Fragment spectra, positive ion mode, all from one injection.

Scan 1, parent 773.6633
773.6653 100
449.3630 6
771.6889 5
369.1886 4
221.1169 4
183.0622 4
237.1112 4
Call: Ion formula probably C47H90NaO6+. Elutes at 528 s.
Peak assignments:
- m/z 183.0622 C7H12NaO4+
- m/z 221.1169 C13H17O3+
- m/z 237.1112 C13H17O4+
- m/z 449.3630 C28H49O4+
- m/z 773.6653 C47H90NaO6+ (precursor)

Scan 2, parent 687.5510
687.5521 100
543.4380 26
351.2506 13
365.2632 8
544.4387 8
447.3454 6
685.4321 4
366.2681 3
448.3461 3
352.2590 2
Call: Ion formula probably C41H76NaO6+. Elutes at 530 s.
Peak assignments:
- m/z 351.2506 C19H36NaO4+
- m/z 543.4380 C33H60NaO4+ loss of C8H16O2
- m/z 687.5521 C41H76NaO6+ (precursor)

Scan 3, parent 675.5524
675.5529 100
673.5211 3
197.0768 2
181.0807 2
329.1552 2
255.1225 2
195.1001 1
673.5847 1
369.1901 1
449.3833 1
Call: Ion formula probably C40H76NaO6+. This scan alone may not settle the call. Elutes at 529 s.

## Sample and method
Instrument: maXis
Study design: Synthetic mixtures of acyl esters were made by esterification with fatty acids of different chain lengths and analysed by LC-MS/MS to create reference MS/MS spectra. These spectra support reverse metabolomics searches of public data. No biological comparison is designed.
Method: LC-MS/MS, maXis Q-ToF, positive mode
Material: synthetic acyl ester mixture with fatty acid C8:0
Run type: standard
Dataset: Synthetic mixtures of acyl esters
